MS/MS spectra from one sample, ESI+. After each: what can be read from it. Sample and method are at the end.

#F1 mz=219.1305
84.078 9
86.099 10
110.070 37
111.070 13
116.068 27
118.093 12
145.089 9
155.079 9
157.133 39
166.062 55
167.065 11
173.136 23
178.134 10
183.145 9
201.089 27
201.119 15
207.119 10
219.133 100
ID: Best ion formula, uncertain: C9H19N2O4+. The call may need more than this one scan. Retention time: 50 s.

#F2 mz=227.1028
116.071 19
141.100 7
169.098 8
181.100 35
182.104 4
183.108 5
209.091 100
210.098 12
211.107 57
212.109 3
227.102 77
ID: Best ion formula, uncertain: C10H15N2O4+. (p = 0.66). Retention time: 53 s.
Assigned peaks: 227.102 precursor | 209.091 C10H13N2O3+ (loss of H2O) | 169.098 C8H13N2O2+ (loss of C2H2O2) | 141.100 C7H13N2O+ (loss of C3H2O3) | 116.071 C5H10NO2+
Ranked candidates for C10H14N2O4 [M+H]+: Cyclo(Pro-Glu), O=C(O)CCC1NC(=O)C2CCCN2C1=O (35%) | none of these (65%)

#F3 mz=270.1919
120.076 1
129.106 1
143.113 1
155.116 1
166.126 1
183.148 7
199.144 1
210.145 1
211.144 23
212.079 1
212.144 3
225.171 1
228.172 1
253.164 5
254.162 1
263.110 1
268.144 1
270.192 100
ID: [M+H]+ of C12H23N5O2; a weak lead is cyclo(L-Leu-Arg), CC(C)CC1NC(=O)C(CCCNC(=N)N)NC1=O or something close to it. Likely class: Carboxylic acids and derivatives. (p = 0.50). Retention time: 55 s.
Assigned peaks: 270.192 precursor | 253.164 C12H21N4O2+ (loss of NH3) | 228.172 C11H22N3O2+ (loss of CH2N2) | 225.171 C11H21N4O+ (loss of CH3NO) | 211.144 C11H19N2O2+ (loss of CH5N3) | 183.148 C10H19N2O+ (loss of C2H5N3O)
Ranked candidates for C12H23N5O2 [M+H]+: cyclo(L-Leu-Arg), CC(C)CC1NC(=O)C(CCCNC(=N)N)NC1=O (36%) | CCC(C)C1NC(=O)C(CCCNC(=N)N)NC1=O (in silico) (8%) | none of these (56%)

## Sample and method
Organism or sample type: Staphylococcus capitis
Acquired on: maXis
Preparation in this study: Cultures in Tryptic Soy Broth, freeze-thawed to lyse cells, supernatant cleaned with Phree phospholipid removal plate using methanol, dried, resuspended in methanol with internal standard; LC-MS/MS on maXis qTOF.
Setting: healthy human skin isolate
Extract: methanol
Medium: Tryptic Soy Broth
Material: bacterial culture supernatant extract
Study: Staphylococcus healthy skin isolates
Repository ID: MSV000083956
